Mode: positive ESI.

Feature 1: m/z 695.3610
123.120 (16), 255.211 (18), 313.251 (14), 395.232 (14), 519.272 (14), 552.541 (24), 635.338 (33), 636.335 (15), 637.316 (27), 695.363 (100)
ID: Best ion formula, uncertain: C36H55O13+. This scan alone may not settle the call. Elutes at 6.1 min.

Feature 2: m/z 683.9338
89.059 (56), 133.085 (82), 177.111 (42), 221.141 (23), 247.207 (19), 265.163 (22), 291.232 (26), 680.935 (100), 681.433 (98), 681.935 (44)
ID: Low-mass fragments fit 89.059 C4H9O2+. Often a marker: 89.059 (polyethylene glycol unit); isomers are possible. Elutes at 6.3 min.

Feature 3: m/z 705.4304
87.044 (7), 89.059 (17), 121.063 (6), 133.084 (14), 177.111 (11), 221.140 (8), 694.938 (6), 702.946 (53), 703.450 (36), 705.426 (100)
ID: Low-mass fragments fit 89.059 C4H9O2+, 87.044 C4H7O2+. Often a marker: 89.059 (polyethylene glycol unit); isomers are possible. Elutes at 6.3 min.

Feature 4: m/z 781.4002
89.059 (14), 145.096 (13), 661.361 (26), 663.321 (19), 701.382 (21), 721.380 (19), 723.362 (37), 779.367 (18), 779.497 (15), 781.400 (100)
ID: Precursor loses C2H4O2 to 721.380. Low-mass fragments fit 145.096 C6H13N2O2+, 89.059 C4H9O2+. Often a marker: 89.059 (polyethylene glycol unit); isomers are possible. Elutes at 6.1 min.

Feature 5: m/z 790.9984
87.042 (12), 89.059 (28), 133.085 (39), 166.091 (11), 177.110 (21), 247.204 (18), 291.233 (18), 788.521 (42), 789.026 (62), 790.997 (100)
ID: Low-mass fragments fit 89.059 C4H9O2+. Often a marker: 89.059 (polyethylene glycol unit); isomers are possible. Elutes at 6.2 min.

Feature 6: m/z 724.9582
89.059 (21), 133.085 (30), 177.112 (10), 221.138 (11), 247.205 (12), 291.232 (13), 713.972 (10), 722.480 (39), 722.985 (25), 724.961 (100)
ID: Low-mass fragments fit 89.059 C4H9O2+. Often a marker: 89.059 (polyethylene glycol unit); isomers are possible. Elutes at 6.3 min.

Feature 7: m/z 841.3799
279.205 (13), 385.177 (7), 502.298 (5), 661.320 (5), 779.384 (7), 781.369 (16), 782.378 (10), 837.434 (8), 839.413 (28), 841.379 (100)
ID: Best ion formula, uncertain: C39H62NaO18+. This ion alone may not settle the call. Elutes at 6.1 min.

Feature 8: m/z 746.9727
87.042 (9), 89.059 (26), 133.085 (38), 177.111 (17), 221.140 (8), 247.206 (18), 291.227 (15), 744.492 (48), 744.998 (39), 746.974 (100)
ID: Low-mass fragments fit 89.059 C4H9O2+. Often a marker: 89.059 (polyethylene glycol unit); isomers are possible. Elutes at 6.3 min.

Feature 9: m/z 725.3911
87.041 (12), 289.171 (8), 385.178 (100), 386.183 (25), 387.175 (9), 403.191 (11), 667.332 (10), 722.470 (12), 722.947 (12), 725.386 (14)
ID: Not annotated. Elutes at 6.1 min.

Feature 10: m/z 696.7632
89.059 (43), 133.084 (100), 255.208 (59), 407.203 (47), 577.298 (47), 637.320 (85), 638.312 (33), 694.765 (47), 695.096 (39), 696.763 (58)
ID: Low-mass fragments fit 89.059 C4H9O2+. Often a marker: 89.059 (polyethylene glycol unit); isomers are possible. Elutes at 6.2 min.

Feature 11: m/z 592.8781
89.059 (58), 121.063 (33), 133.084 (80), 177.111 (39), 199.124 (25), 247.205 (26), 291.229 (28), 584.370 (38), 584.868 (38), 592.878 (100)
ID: Low-mass fragments fit 89.059 C4H9O2+. Often a marker: 89.059 (polyethylene glycol unit); isomers are possible. Elutes at 6.3 min.

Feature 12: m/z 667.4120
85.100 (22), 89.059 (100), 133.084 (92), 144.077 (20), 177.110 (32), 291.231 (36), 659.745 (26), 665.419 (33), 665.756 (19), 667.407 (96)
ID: Low-mass fragments fit 89.059 C4H9O2+. Often a marker: 89.059 (polyethylene glycol unit); isomers are possible. Elutes at 6.2 min.

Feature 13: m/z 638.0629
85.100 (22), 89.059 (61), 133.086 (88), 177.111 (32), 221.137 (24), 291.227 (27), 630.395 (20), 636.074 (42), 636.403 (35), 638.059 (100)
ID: Low-mass fragments fit 89.059 C4H9O2+, 85.100 C6H13+. Often a marker: 89.059 (polyethylene glycol unit); isomers are possible. Elutes at 6.2 min.

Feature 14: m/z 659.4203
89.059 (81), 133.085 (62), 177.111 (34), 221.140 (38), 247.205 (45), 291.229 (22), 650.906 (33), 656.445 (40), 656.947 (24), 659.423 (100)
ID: Low-mass fragments fit 89.059 C4H9O2+. Often a marker: 89.059 (polyethylene glycol unit); isomers are possible. Elutes at 6.3 min.

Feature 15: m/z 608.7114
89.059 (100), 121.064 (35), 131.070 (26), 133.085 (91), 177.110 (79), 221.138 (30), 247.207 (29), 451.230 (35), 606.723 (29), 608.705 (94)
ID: Low-mass fragments fit 89.059 C4H9O2+. Often a marker: 89.059 (polyethylene glycol unit); isomers are possible. Elutes at 6.2 min.

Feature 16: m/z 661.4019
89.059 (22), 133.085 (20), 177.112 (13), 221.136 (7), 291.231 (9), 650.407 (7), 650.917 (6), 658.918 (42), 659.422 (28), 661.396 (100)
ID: Best ion formula, uncertain: C30H61O15+. Elutes at 6.3 min.

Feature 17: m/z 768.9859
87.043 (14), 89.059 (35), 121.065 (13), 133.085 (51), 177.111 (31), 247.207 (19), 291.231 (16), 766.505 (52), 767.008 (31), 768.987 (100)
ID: Low-mass fragments fit 89.059 C4H9O2+, 87.043 C4H7O2+. Often a marker: 89.059 (polyethylene glycol unit); isomers are possible. Elutes at 6.2 min.

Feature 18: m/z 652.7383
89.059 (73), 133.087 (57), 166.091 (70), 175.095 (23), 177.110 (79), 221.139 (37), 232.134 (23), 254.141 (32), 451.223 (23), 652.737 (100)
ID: Low-mass fragments fit 89.059 C4H9O2+. Often a marker: 89.059 (polyethylene glycol unit); isomers are possible. Elutes at 6.2 min.

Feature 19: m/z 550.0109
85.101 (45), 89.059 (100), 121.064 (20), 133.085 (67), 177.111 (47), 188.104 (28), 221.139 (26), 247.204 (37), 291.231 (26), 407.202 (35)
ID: Low-mass fragments fit 89.059 C4H9O2+, 85.101 C6H13+. Often a marker: 89.059 (polyethylene glycol unit); isomers are possible. Elutes at 6.2 min.

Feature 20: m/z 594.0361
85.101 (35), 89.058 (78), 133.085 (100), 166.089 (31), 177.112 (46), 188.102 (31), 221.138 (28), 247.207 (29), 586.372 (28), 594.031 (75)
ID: Low-mass fragments fit 85.101 C6H13+. Elutes at 6.2 min.

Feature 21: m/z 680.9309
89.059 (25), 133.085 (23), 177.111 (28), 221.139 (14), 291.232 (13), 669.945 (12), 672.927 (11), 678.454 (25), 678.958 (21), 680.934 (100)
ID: Low-mass fragments fit 89.059 C4H9O2+. Often a marker: 89.059 (polyethylene glycol unit); isomers are possible. Elutes at 6.3 min.

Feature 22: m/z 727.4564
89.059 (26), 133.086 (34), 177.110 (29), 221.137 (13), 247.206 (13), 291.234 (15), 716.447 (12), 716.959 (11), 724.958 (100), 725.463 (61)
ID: Low-mass fragments fit 89.059 C4H9O2+. Often a marker: 89.059 (polyethylene glycol unit); isomers are possible. Elutes at 6.2 min.

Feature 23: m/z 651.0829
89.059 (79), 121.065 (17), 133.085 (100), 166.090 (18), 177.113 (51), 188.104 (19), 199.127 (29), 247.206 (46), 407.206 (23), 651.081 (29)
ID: Low-mass fragments fit 121.065 C8H9O+, 89.059 C4H9O2+. Often a marker: 89.059 (polyethylene glycol unit); isomers are possible. Elutes at 6.2 min.

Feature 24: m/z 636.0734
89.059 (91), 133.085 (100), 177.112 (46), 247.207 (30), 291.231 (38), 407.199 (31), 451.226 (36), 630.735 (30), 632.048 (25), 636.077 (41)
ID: Low-mass fragments fit 89.059 C4H9O2+. Often a marker: 89.059 (polyethylene glycol unit); isomers are possible. Elutes at 6.2 min.

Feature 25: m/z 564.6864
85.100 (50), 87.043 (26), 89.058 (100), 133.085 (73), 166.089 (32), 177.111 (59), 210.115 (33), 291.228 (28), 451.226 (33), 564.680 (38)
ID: Low-mass fragments fit 87.043 C4H7O2+, 85.100 C6H13+. Elutes at 6.2 min.

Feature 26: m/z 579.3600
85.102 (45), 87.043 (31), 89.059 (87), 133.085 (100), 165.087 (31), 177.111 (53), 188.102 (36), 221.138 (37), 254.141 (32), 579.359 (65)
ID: Low-mass fragments fit 89.059 C4H9O2+, 87.043 C4H7O2+. Often a marker: 89.059 (polyethylene glycol unit); isomers are possible. Elutes at 6.2 min.

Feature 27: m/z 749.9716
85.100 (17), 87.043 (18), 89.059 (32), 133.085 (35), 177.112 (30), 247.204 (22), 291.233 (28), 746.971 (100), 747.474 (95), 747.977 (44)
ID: Low-mass fragments fit 89.059 C4H9O2+, 87.043 C4H7O2+. Often a marker: 89.059 (polyethylene glycol unit); isomers are possible. Elutes at 6.2 min.

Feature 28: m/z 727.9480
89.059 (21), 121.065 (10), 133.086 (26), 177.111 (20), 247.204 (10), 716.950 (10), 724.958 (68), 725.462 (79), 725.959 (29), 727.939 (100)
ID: Low-mass fragments fit 133.086 C6H13O3+, 121.065 C8H9O+, 89.059 C4H9O2+. Often a marker: 133.086 (polyethylene glycol unit), 89.059 (polyethylene glycol unit); isomers are possible. Elutes at 6.2 min.

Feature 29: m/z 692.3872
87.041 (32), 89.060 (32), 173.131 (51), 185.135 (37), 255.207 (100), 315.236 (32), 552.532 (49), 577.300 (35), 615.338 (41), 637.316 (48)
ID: Best ion formula, uncertain: C33H58NO14+. This scan alone may not settle the call. Some main peaks are unassigned, so the spectrum may be mixed. Elutes at 6.1 min.

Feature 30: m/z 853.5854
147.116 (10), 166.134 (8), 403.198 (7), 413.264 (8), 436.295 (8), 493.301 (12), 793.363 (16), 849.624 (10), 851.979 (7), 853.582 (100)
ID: Best ion formula, uncertain: C42H86NaO15+. This ion alone may not settle the call. Elutes at 6.1 min.

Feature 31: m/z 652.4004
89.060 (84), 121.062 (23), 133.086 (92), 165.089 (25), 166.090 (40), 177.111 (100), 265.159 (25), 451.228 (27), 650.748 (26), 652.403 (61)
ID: Low-mass fragments fit 133.086 C6H13O3+, 89.060 C4H9O2+. Often a marker: 133.086 (polyethylene glycol unit), 89.060 (polyethylene glycol unit); isomers are possible. Elutes at 6.2 min.

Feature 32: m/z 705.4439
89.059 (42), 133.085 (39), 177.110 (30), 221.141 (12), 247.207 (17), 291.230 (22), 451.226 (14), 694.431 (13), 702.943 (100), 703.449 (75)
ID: Low-mass fragments fit 89.059 C4H9O2+. Often a marker: 89.059 (polyethylene glycol unit); isomers are possible. Elutes at 6.2 min.

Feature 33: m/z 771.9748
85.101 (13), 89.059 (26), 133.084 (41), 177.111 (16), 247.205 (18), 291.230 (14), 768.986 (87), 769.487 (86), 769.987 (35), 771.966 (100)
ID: Low-mass fragments fit 89.059 C4H9O2+, 85.101 C6H13+. Often a marker: 89.059 (polyethylene glycol unit); isomers are possible. Elutes at 6.2 min.

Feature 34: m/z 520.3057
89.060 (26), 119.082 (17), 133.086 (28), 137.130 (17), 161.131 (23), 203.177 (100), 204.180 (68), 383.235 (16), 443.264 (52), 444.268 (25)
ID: Low-mass fragments fit 133.086 C6H13O3+, 89.060 C4H9O2+. Often a marker: 133.086 (polyethylene glycol unit), 89.060 (polyethylene glycol unit); isomers are possible. Elutes at 6.1 min.

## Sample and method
Source: Homo sapiens
Mass spectrometer: maXis impact HD
This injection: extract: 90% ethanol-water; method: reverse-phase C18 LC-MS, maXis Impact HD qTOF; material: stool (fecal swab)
Dataset: American Gut Phase 1 - Metabolomics
Accession: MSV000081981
